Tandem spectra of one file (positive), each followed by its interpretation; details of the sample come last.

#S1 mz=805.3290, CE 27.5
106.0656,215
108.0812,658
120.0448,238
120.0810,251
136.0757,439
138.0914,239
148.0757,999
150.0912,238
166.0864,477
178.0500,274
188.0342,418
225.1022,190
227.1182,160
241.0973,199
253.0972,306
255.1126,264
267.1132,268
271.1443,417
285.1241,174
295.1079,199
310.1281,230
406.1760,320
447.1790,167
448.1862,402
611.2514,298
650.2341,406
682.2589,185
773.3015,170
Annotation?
Likely formula C41H48N4O13 ([M+H]+, ion C41H49N4O13+). Confidence 0.70.
Possible structures for C41H48N4O13 [M+H]+ (probability): Ep-PxB-5, C=CC1=C(C)C(=Cc2[nH]c(C3c4[nH]c(Cc5[nH]c(C=O)c(C)c5CCOC5OC(CO)C(O)C(O)C5O)c(C)c4C(=O)C3C(=O)OC)c(CCC(=O)O)c2C)NC1=O, p=19% | none of these, p=81%
Peak formulas, by exact mass: 773.3015 C40H45N4O12+ loss of CH4O | 650.2341 C33H36N3O11+ | 611.2514 C34H35N4O7+ | 448.1862 C25H26N3O5+ | 447.1790 C25H25N3O5+• | 406.1760 C23H24N3O4+ | 310.1281 C15H20NO6+ | 295.1079 C17H15N2O3+ | 285.1241 C16H17N2O3+ | 271.1443 C16H19N2O2+ | 267.1132 C16H15N2O2+ | 255.1126 C15H15N2O2+ | 253.0972 C15H13N2O2+ | 241.0973 C14H13N2O2+ | 227.1182 C14H15N2O+ | 225.1022 C14H13N2O+ | 188.0342 C10H6NO3+ | 178.0500 C9H8NO3+ | 166.0864 C9H12NO2+ | 150.0912 C9H12NO+ | 148.0757 C9H10NO+ | 138.0914 C8H12NO+ | 136.0757 C8H10NO+ | 120.0810 C8H10N+ | 120.0448 C7H6NO+ | 108.0812 C7H10N+ | 106.0656 C7H8N+

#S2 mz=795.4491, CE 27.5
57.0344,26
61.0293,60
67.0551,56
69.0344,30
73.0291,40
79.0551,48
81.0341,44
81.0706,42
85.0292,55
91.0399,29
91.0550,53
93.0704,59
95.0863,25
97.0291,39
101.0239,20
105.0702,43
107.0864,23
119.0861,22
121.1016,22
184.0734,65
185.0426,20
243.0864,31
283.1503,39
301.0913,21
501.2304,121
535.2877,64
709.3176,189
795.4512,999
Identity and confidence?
By mass alone: 121.1016 C9H13+, 119.0861 C9H11+, 105.0702 C8H9+, 93.0704 C7H9+, 81.0341 C5H5O+. No formula scored well. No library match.

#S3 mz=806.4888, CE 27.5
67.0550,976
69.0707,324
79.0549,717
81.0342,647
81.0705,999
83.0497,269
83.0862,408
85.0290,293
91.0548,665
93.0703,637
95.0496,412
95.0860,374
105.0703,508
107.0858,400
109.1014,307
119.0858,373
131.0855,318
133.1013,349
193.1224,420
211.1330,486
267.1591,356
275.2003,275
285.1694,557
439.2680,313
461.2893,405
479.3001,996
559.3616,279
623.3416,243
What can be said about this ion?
By mass alone: 133.1013 C10H13+, 131.0855 C10H11+, 119.0858 C9H11+, 109.1014 C8H13+, 107.0858 C8H11+, 105.0703 C8H9+, 95.0860 C7H11+, 95.0496 C6H7O+, 93.0703 C7H9+, 91.0548 C7H7+, 85.0290 C4H5O2+, 83.0497 C5H7O+. Commonly read as 91.0548 (benzyl or tropylium), though other structures fit. No formula scored well. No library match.

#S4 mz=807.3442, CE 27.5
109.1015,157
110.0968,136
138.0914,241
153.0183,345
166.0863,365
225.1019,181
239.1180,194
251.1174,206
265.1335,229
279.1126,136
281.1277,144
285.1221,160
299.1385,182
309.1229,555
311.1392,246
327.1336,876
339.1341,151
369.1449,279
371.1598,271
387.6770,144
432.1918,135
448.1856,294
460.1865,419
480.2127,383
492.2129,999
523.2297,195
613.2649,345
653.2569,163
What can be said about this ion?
Tentatively C=CC1=C(C)C(Cc2[nH]c(C3c4[nH]c(Cc5[nH]c(C=O)c(C)c5CCOC5OC(CO)C(O)C(O)C5O)c(C)c4C(=O)C3C(=O)OC)c(CCC(=O)O)c2C)NC1=O or a related isomer (C41H50N4O13, [M+H]+). Confidence 0.53.
Possible structures for C41H50N4O13 [M+H]+ (probability): C=CC1=C(C)C(Cc2[nH]c(C3c4[nH]c(Cc5[nH]c(C=O)c(C)c5CCOC5OC(CO)C(O)C(O)C5O)c(C)c4C(=O)C3C(=O)OC)c(CCC(=O)O)c2C)NC1=O, p=53% | none of these, p=47%
Peak formulas, by exact mass: 653.2569 C33H39N3O11+• | 523.2297 C25H35N2O10+ | 492.2129 C27H30N3O6+ | 480.2127 C26H30N3O6+ | 460.1865 C26H26N3O5+ | 448.1856 C22H28N2O8+• | 432.1918 C25H26N3O4+ | 371.1598 C20H23N2O5+ | 369.1449 C20H21N2O5+ | 339.1341 C19H19N2O4+ | 327.1336 C18H19N2O4+ | 311.1392 C18H19N2O3+ | 309.1229 C18H17N2O3+ | 299.1385 C17H19N2O3+ | 279.1126 C17H15N2O2+ | 265.1335 C17H17N2O+ | 251.1174 C16H15N2O+ | 239.1180 C15H15N2O+ | 225.1019 C14H13N2O+ | 166.0863 C9H12NO2+ | 153.0183 C7H5O4+ | 138.0914 C8H12NO+ | 110.0968 C7H12N+ | 109.1015 C8H13+

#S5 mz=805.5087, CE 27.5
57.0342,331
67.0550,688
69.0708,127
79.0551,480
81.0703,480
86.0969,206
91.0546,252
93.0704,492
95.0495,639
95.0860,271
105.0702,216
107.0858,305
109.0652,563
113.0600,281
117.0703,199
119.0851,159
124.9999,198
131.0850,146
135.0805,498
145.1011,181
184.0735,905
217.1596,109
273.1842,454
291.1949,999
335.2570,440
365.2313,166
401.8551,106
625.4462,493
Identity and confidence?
Mass differences fit C6H12O6 to 625.4462. By mass alone: 145.1011 C11H13+, 135.0805 C9H11O+, 117.0703 C9H9+, 113.0600 C6H9O2+, 109.0652 C7H9O+, 107.0858 C8H11+, 105.0702 C8H9+, 95.0860 C7H11+, 95.0495 C6H7O+, 93.0704 C7H9+, 91.0546 C7H7+, 86.0969 C5H12N+, 81.0703 C6H9+. Commonly read as 91.0546 (benzyl or tropylium), though other structures fit. No formula scored well. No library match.

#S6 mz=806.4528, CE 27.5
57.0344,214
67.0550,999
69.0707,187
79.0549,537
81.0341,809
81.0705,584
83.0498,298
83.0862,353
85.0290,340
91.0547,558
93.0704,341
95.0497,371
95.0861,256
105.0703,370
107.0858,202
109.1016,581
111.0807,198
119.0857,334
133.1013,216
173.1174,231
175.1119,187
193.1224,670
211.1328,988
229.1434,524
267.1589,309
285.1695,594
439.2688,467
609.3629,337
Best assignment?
Ion formula probably C39H68NO16+. Confidence 0.77.
Peak formulas, by exact mass: 609.3629 C33H53O10+ | 439.2688 C24H39O7+ | 285.1695 C15H25O5+ | 267.1589 C15H23O4+ | 229.1434 C12H21O4+ | 211.1328 C12H19O3+ | 193.1224 C12H17O2+ | 175.1119 C12H15O+ | 173.1174 C9H17O3+ | 133.1013 C10H13+ | 119.0857 C9H11+ | 111.0807 C7H11O+ | 109.1016 C8H13+ | 107.0858 C8H11+ | 105.0703 C8H9+ | 95.0861 C7H11+ | 95.0497 C6H7O+ | 93.0704 C7H9+ | 91.0547 C7H7+ | 85.0290 C4H5O2+ | 83.0862 C6H11+ | 83.0498 C5H7O+ | 81.0705 C6H9+ | 81.0341 C5H5O+ | 79.0549 C6H7+ | 69.0707 C5H9+ | 67.0550 C5H7+ | 57.0344 C3H5O+

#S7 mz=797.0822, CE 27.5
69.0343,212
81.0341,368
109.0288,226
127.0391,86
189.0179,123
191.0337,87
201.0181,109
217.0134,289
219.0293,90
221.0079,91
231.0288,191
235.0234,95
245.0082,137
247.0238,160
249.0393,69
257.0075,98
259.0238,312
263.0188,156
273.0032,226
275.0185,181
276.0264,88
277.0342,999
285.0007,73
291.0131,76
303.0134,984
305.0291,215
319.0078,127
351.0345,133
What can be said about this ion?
Likely formula C35H24O22 ([M+H]+, ion C35H25O22+). Likely class: Tannins. Confidence 0.75.
Peak formulas, by exact mass: 351.0345 C15H11O10+ | 305.0291 C14H9O8+ | 291.0131 C13H7O8+ | 277.0342 C13H9O7+ | 275.0185 C13H7O7+ | 263.0188 C12H7O7+ | 259.0238 C13H7O6+ | 249.0393 C12H9O6+ | 247.0238 C12H7O6+ | 235.0234 C11H7O6+ | 231.0288 C12H7O5+ | 219.0293 C11H7O5+ | 191.0337 C10H7O4+ | 127.0391 C6H7O3+ | 109.0288 C6H5O2+ | 81.0341 C5H5O+ | 69.0343 C4H5O+

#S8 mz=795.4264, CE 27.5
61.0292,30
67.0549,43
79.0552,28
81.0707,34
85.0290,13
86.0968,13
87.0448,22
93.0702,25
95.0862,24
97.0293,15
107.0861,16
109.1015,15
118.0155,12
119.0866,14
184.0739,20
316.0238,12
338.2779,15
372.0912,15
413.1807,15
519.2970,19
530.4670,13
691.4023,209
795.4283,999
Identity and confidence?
By mass alone: 109.1015 C8H13+, 107.0861 C8H11+, 93.0702 C7H9+, 86.0968 C5H12N+, 85.0290 C4H5O2+. No formula scored well. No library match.

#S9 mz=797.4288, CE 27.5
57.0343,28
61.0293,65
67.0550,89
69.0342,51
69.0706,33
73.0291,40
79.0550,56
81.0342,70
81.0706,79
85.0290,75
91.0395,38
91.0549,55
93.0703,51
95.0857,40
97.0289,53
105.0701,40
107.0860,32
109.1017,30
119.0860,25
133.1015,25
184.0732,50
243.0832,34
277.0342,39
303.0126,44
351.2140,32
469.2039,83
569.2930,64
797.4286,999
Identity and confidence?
By mass alone: 133.1015 C10H13+, 119.0860 C9H11+, 109.1017 C8H13+, 107.0860 C8H11+, 105.0701 C8H9+, 97.0289 C5H5O2+, 95.0857 C7H11+, 93.0703 C7H9+, 91.0395 C3H7O3+, 85.0290 C4H5O2+. No formula scored well. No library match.

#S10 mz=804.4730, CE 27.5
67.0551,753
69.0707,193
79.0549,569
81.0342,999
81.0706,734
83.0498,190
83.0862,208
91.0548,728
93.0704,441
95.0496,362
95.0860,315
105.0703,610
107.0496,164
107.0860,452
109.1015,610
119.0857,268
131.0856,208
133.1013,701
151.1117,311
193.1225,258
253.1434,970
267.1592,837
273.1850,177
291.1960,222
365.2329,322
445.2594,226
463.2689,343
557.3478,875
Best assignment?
Likely formula C40H66O15 ([M+NH4]+, ion C40H70NO15+). Confidence 0.81.
Peak formulas, by exact mass: 463.2689 C26H39O7+ | 365.2329 C21H33O5+ | 291.1960 C18H27O3+ | 273.1850 C18H25O2+ | 267.1592 C15H23O4+ | 253.1434 C14H21O4+ | 193.1225 C12H17O2+ | 151.1117 C10H15O+ | 133.1013 C10H13+ | 131.0856 C10H11+ | 119.0857 C9H11+ | 109.1015 C8H13+ | 107.0860 C8H11+ | 107.0496 C7H7O+ | 105.0703 C8H9+ | 95.0860 C7H11+ | 95.0496 C6H7O+ | 93.0704 C7H9+ | 91.0548 C7H7+ | 83.0862 C6H11+ | 83.0498 C5H7O+ | 81.0706 C6H9+ | 81.0342 C5H5O+ | 79.0549 C6H7+ | 69.0707 C5H9+ | 67.0551 C5H7+

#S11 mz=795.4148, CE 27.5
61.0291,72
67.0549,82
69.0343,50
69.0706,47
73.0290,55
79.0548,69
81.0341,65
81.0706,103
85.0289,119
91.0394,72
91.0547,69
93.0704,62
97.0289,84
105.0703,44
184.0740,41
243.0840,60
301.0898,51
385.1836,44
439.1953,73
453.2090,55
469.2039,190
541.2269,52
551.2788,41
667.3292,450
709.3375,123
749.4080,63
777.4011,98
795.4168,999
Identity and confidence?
Likely formula C39H64O15 ([M+Na]+, ion C39H64NaO15+). Confidence 0.76.
Peak formulas, by exact mass: 795.4168 C39H64NaO15+ (precursor) | 749.4080 C38H62NaO13+ loss of CH2O2 | 667.3292 C32H52NaO13+ | 469.2039 C21H34NaO10+ | 453.2090 C21H34NaO9+ | 385.1836 C17H30NaO8+ | 301.0898 C11H18NaO8+ | 243.0840 C9H16NaO6+ | 105.0703 C8H9+ | 97.0289 C5H5O2+ | 93.0704 C7H9+ | 91.0547 C7H7+ | 91.0394 C3H7O3+ | 85.0289 C4H5O2+ | 81.0706 C6H9+ | 81.0341 C5H5O+ | 79.0548 C6H7+ | 73.0290 C3H5O2+ | 69.0706 C5H9+ | 69.0343 C4H5O+ | 67.0549 C5H7+ | 61.0291 C2H5O2+

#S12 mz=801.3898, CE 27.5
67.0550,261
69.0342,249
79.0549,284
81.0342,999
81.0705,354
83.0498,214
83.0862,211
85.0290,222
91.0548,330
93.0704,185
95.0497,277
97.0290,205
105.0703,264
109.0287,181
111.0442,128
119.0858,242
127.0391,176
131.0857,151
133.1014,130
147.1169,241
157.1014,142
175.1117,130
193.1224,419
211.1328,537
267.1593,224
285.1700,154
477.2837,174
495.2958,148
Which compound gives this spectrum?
Ion formula probably C39H61O17+. Confidence 0.81.
Peak formulas, by exact mass: 495.2958 C27H43O8+ | 477.2837 C27H41O7+ | 285.1700 C15H25O5+ | 267.1593 C15H23O4+ | 211.1328 C12H19O3+ | 193.1224 C12H17O2+ | 175.1117 C12H15O+ | 157.1014 C12H13+ | 147.1169 C11H15+ | 133.1014 C10H13+ | 131.0857 C10H11+ | 127.0391 C6H7O3+ | 119.0858 C9H11+ | 111.0442 C6H7O2+ | 109.0287 C6H5O2+ | 105.0703 C8H9+ | 97.0290 C5H5O2+ | 95.0497 C6H7O+ | 93.0704 C7H9+ | 91.0548 C7H7+ | 85.0290 C4H5O2+ | 83.0862 C6H11+ | 83.0498 C5H7O+ | 81.0705 C6H9+ | 81.0342 C5H5O+ | 79.0549 C6H7+ | 69.0342 C4H5O+ | 67.0550 C5H7+

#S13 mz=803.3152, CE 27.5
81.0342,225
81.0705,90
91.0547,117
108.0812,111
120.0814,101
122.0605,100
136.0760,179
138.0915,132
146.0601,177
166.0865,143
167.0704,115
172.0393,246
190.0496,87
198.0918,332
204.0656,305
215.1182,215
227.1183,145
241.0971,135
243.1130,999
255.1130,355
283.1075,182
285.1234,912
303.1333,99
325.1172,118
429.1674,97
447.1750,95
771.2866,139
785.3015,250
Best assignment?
Ion formula probably C41H47N4O13+. Confidence 0.59.
Peak formulas, by exact mass: 785.3015 C41H45N4O12+ loss of H2O | 771.2866 C40H43N4O12+ loss of CH4O | 303.1333 C16H19N2O4+ | 285.1234 C16H17N2O3+ | 283.1075 C16H15N2O3+ | 255.1130 C15H15N2O2+ | 243.1130 C14H15N2O2+ | 241.0971 C14H13N2O2+ | 227.1183 C14H15N2O+ | 215.1182 C13H15N2O+ | 204.0656 C11H10NO3+ | 198.0918 C13H12NO+ | 190.0496 C10H8NO3+ | 172.0393 C10H6NO2+ | 167.0704 C9H11O3+ | 166.0865 C9H12NO2+ | 146.0601 C9H8NO+ | 138.0915 C8H12NO+ | 136.0760 C8H10NO+ | 122.0605 C7H8NO+ | 120.0814 C8H10N+ | 108.0812 C7H10N+ | 91.0547 C7H7+ | 81.0705 C6H9+ | 81.0342 C5H5O+

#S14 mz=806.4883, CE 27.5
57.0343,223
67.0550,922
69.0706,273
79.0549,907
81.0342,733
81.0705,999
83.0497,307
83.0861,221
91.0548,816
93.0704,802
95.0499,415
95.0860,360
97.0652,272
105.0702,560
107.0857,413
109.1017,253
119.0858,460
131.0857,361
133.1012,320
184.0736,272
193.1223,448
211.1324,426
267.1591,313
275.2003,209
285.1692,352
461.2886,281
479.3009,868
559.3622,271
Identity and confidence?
By mass alone: 133.1012 C10H13+, 131.0857 C10H11+, 119.0858 C9H11+, 109.1017 C8H13+, 107.0857 C8H11+, 105.0702 C8H9+, 97.0652 C6H9O+, 95.0860 C7H11+, 93.0704 C7H9+, 91.0548 C7H7+, 83.0497 C5H7O+. Commonly read as 91.0548 (benzyl or tropylium), though other structures fit. No formula scored well. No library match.

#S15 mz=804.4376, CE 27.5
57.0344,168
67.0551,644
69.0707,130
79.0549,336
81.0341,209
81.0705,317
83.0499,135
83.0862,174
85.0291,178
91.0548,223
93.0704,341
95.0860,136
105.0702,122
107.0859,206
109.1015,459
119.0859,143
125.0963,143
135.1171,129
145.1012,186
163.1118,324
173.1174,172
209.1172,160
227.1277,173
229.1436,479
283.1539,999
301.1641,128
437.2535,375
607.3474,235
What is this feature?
Ion formula probably C39H66NO16+. Confidence 0.59.
Peak formulas, by exact mass: 607.3474 C33H51O10+ | 437.2535 C24H37O7+ | 301.1641 C15H25O6+ | 283.1539 C15H23O5+ | 229.1436 C12H21O4+ | 227.1277 C12H19O4+ | 209.1172 C12H17O3+ | 173.1174 C9H17O3+ | 163.1118 C11H15O+ | 145.1012 C11H13+ | 135.1171 C10H15+ | 125.0963 C8H13O+ | 119.0859 C9H11+ | 109.1015 C8H13+ | 107.0859 C8H11+ | 105.0702 C8H9+ | 95.0860 C7H11+ | 93.0704 C7H9+ | 91.0548 C7H7+ | 85.0291 C4H5O2+ | 83.0862 C6H11+ | 83.0499 C5H7O+ | 81.0705 C6H9+ | 81.0341 C5H5O+ | 79.0549 C6H7+ | 69.0707 C5H9+ | 67.0551 C5H7+ | 57.0344 C3H5O+

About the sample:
Species named by the depositors: Triadica sebifera
MS platform: Q Exactive
Project: Reference metabolome of Triadica sebifera, several tissues, redundant spectra removed
